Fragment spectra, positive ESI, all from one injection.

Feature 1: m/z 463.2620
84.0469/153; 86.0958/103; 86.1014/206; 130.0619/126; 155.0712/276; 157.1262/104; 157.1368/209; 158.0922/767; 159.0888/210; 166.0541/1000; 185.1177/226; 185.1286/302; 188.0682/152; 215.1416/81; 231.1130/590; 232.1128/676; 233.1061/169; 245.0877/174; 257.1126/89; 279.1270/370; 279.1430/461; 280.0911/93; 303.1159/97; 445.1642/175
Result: Low-mass fragments fit 158.0922 C6H12N3O2+, 155.0712 C8H11O3+, 86.0958 C5H12N+. It comes off at 335 s.

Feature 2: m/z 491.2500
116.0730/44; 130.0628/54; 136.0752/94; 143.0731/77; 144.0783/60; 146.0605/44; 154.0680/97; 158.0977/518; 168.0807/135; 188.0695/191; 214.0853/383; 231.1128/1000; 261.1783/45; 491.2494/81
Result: Ion formula probably C24H35N4O7+. This spectrum alone may not be enough to confirm it. Estimated probability 0.63. It comes off at 335 s.
Candidates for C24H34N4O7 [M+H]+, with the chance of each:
- CCC(C)C(NC(=O)C(N)CC(=O)O)C(=O)N1CCCC1C(=O)NC(Cc1ccccc1)C(=O)O, p=0.12
- none of these, p=0.88
Fragment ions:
- 491.2494: C24H35N4O7+ precursor
- 231.1128: C13H15N2O2+
- 168.0807: C12H10N+
- 158.0977: C11H12N+
- 146.0605: C9H8NO+
- 136.0752: C8H10NO+

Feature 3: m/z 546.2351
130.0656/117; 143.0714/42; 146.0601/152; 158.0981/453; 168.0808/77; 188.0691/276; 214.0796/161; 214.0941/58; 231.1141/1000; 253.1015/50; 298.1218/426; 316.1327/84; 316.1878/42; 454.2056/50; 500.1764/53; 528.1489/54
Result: C29H32N5O6+; most likely C29H31N5O6 as [M+H]+. No structure assigned. Class: Carboxylic acids and derivatives. Estimated probability 0.87. It comes off at 335 s.
Fragment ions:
- 253.1015: C20H13+
- 231.1141: C13H15N2O2+
- 214.0941: C7H12N5O3+
- 168.0808: C12H10N+
- 146.0601: C9H8NO+
- 143.0714: C7H11O3+
- 130.0656: C9H8N+

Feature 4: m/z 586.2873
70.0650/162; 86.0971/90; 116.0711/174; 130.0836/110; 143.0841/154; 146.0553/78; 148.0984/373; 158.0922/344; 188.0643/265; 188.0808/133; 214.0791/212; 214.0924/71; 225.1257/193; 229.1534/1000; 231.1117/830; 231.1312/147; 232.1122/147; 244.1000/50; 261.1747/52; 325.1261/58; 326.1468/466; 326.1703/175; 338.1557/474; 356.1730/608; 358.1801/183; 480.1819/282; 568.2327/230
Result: Low-mass fragments fit 158.0922 C6H12N3O2+, 116.0711 C5H10NO2+, 86.0971 C5H12N+, 70.0650 C4H8N+. It comes off at 335 s.

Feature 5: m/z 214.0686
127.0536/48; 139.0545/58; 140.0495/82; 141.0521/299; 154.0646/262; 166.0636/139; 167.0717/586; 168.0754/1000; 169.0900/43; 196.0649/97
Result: The ion is C12H9N2O2+. The selected precursor is its M+1 isotope peak. It comes off at 336 s.

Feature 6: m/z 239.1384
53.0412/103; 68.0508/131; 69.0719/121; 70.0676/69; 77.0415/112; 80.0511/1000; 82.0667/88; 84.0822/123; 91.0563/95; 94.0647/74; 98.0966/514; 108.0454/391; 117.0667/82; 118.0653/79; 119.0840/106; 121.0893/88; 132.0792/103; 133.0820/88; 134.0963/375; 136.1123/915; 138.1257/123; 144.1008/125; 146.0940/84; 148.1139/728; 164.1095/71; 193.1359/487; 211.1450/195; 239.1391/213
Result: Ion formula probably C12H19N2O3+. A better scan would help confirm this. It comes off at 336 s.

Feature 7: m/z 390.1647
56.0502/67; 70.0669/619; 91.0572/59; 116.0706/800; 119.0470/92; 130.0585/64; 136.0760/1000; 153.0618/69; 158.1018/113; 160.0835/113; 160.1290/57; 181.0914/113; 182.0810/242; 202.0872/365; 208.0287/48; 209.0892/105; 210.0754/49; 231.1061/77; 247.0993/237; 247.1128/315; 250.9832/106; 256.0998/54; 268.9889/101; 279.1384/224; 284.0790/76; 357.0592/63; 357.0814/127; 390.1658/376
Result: [M+H]+ of C19H23N3O6; a weak lead is O=C1CCC(C(=O)NC(Cc2ccc(O)cc2)C(=O)N2CCCC2C(=O)O)N1 or something close to it. Estimated probability 0.51. It comes off at 336 s.
Candidates, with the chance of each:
- O=C1CCC(C(=O)NC(Cc2ccc(O)cc2)C(=O)N2CCCC2C(=O)O)N1 as [M+H]+, p=0.37
- Glu-Tyr-Pro, NC(CCC(=O)O)C(=O)NC(Cc1ccc(O)cc1)C(=O)N1CCCC1C(=O)O as [M+H-H2O]+, p=0.22
- none of these, p=0.41
Fragment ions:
- 390.1658: C19H24N3O6+ precursor
- 279.1384: C17H17N3O+•
- 247.1128: C18H15O+
- 247.0993: C17H13NO+•
- 210.0754: C10H12NO4+
- 202.0872: C12H12NO2+
- 182.0810: C9H12NO3+
- 136.0760: C8H10NO+
- 116.0706: C5H10NO2+
- 56.0502: C3H6N+

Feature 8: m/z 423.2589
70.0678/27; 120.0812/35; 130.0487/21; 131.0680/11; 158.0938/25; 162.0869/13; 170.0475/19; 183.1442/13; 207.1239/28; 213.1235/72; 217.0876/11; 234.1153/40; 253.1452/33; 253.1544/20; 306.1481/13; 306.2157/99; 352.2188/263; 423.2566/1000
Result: The ion is C19H36N4NaO5+. Another ion of the same compound would help confirm this. It comes off at 336 s.

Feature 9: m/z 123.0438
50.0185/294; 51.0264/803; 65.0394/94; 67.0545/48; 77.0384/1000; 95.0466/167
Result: The ion is C7H7O2+. It comes off at 337 s.

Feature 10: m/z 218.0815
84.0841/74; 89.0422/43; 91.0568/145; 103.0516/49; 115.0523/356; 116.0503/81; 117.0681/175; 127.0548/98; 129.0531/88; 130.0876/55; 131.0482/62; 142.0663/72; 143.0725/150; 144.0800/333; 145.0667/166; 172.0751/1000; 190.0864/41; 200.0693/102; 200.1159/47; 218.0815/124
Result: Low-mass fragments fit 142.0663 C10H8N+, 130.0876 C6H12NO2+, 127.0548 C10H7+, 116.0503 C8H6N+. It comes off at 337 s.

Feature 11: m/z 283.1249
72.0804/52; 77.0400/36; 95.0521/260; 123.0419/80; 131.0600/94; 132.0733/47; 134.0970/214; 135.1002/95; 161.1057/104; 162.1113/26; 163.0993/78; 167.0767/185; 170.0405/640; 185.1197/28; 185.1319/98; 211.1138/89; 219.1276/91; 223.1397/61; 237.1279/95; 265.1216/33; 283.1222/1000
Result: Low-mass fragments fit 134.0970 C9H12N+, 72.0804 C4H10N+. It comes off at 337 s.

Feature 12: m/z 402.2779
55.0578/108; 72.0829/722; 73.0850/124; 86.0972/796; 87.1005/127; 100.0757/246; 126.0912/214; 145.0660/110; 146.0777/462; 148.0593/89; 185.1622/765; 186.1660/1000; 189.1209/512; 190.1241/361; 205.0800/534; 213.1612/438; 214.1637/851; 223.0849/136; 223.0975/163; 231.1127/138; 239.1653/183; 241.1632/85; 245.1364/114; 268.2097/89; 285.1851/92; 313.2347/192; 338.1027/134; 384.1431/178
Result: Ion formula probably C19H37N4O5+. The selected precursor is its M+1 isotope peak. It comes off at 337 s.

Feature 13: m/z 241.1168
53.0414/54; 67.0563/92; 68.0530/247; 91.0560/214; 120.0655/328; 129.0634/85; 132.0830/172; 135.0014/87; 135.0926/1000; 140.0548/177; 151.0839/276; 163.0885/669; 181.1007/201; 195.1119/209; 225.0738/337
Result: Losses from the precursor: CH2O2 to 195.1119. Low-mass fragments fit 120.0655 C4H10NO3+. It comes off at 338 s.

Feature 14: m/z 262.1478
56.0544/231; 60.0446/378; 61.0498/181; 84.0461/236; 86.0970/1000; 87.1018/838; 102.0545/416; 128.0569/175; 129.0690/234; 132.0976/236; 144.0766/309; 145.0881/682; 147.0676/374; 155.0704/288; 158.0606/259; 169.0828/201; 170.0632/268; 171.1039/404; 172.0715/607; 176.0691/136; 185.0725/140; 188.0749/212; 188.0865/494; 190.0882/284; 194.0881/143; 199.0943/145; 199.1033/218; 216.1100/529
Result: Ion formula probably C11H21N2O5+. The selected precursor is its M+1 isotope peak. It comes off at 338 s.

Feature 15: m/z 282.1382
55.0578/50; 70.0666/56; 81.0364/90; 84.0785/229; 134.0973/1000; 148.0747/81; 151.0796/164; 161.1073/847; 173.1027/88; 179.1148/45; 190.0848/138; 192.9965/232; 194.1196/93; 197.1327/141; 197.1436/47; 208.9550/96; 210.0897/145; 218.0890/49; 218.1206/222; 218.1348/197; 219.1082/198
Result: Low-mass fragments fit 173.1027 C6H13N4O2+, 161.1073 C10H13N2+, 134.0973 C9H12N+. It comes off at 338 s.

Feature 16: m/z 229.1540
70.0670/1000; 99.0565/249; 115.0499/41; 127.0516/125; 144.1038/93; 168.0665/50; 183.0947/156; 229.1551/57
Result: Ion formula probably C11H21N2O3+. May be an in-source fragment. Some main peaks are unassigned, so the spectrum may be mixed. It comes off at 339 s.

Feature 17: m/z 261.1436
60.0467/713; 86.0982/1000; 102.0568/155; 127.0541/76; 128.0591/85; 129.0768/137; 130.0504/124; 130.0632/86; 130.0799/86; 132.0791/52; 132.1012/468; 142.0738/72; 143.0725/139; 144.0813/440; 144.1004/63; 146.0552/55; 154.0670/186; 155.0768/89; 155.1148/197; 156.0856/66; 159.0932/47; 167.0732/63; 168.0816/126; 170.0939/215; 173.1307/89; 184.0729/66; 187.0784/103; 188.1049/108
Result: C11H21N2O5+; most likely C11H20N2O5 as [M+H]+. No structure assigned. Some main peaks are unassigned, so the spectrum may be mixed. It comes off at 339 s.

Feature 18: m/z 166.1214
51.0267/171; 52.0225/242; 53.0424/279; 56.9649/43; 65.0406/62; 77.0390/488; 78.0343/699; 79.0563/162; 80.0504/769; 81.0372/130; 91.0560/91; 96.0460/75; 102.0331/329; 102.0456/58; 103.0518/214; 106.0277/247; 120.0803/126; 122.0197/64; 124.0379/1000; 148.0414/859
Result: Losses from the precursor: C2H6O to 120.0803. Low-mass fragments fit 78.0343 C5H4N+, 77.0390 C6H5+. It comes off at 340 s.

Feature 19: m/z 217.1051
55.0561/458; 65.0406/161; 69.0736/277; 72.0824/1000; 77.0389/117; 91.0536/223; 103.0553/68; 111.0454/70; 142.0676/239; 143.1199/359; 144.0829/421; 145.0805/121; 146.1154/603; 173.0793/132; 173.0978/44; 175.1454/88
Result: Low-mass fragments fit 103.0553 C8H7+, 77.0389 C6H5+. It comes off at 340 s.

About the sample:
Source given for the study: vinegar
Mass spectrometer: Agilent 5977B,  TripleTOF5600
Material: commercial vinegar
Project: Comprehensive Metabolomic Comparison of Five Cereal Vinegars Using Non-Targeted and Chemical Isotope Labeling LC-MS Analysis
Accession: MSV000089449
